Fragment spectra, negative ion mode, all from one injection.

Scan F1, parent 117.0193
    73.0294,100 [C3H5O2- (loss of CO2)]
    99.0087,10 [C4H3O3- (loss of H2O)]
    117.0194,20 [C4H5O4- (precursor)]
Likely Succinic acid, O=C(O)CCC(=O)O (C4H6O4, [M-H]-). (p = 0.73). Collision energy 27.5.
Ranked candidates for C4H6O4 [M-H]-: Succinic acid, O=C(O)CCC(=O)O, p=73% | other, p=27%

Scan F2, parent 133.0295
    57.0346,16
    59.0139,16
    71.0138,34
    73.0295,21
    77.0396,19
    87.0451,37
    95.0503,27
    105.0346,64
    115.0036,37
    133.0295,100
Composition C8H5O2-; not identified further. Collision energy 27.5.

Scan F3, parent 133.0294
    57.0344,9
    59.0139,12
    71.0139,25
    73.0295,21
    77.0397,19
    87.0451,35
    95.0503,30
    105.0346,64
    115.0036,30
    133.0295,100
Composition C8H5O2-; not identified further. Collision energy 27.5.

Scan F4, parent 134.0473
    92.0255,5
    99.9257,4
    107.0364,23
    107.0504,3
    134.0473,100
Mass differences fit HCN to 107.0364. Formula candidates: C5H4N5-, score 0.88. Top candidate: [M-H]- of C5H5N5. If C5H4N5-: assigned ions: 107.0364 C4H3N4-, 92.0255 C4H2N3-. Collision energy 27.5.

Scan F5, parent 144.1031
    57.0346,16 [C3H5O- (loss of C4H9NO)]
    59.0140,4 [C2H3O2- (loss of C5H11N)]
    61.9884,30
    71.0138,5 [C3H3O2- (loss of C4H11N)]
    73.0295,11 [C3H5O2- (loss of C4H9N)]
    83.0502,16 [C5H7O- (loss of C2H7NO)]
    85.0296,18 [C4H5O2- (loss of C3H9N)]
    99.0814,6 [C6H11O- (loss of CH3NO)]
    101.0609,20 [C5H9O2- (loss of C2H5N)]
    144.1031,100 [C7H14NO2- (precursor)]
Composition C7H14NO2-; not identified further. (p = 0.99). Collision energy 27.5.

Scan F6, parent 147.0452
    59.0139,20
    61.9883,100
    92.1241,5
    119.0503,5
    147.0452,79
Best ion formula, uncertain: C9H7O2-. Much of the strong signal is not assigned to this ion. Collision energy 27.5.

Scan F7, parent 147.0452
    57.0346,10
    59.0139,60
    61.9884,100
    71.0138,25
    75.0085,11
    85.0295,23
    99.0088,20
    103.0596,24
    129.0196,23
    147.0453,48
Composition C9H7O2-; not identified further. Collision energy 27.5.

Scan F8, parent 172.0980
    59.0138,4 [C2H3O2- (loss of C6H11NO)]
    85.0295,5 [C4H5O2- (loss of C4H9NO)]
    111.0086,4
    130.0873,100 [C6H12NO2- (loss of C2H2O)]
    131.0909,5
    172.0970,13 [C8H14NO3- (precursor)]
Tentatively N-acetyl-l-leucine, CC(=O)NC(CC(C)C)C(=O)O or a related isomer (C8H15NO3, [M-H]-). Class: Carboxylic acids and derivatives. (p = 0.51). Collision energy 27.5.
Ranked candidates for C8H15NO3 [M-H]-: N-acetyl-l-leucine, CC(=O)NC(CC(C)C)C(=O)O, p=51% | N-Acetyl-allo-isoleucine, CCC(C)C(NC(C)=O)C(=O)O, p=19% | other, p=30%

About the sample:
Species named by the depositors: Zea mays
Acquired on: Q Exactive
Dataset: Reference metabolome of Zea mays, several tissues, redundant spectra removed
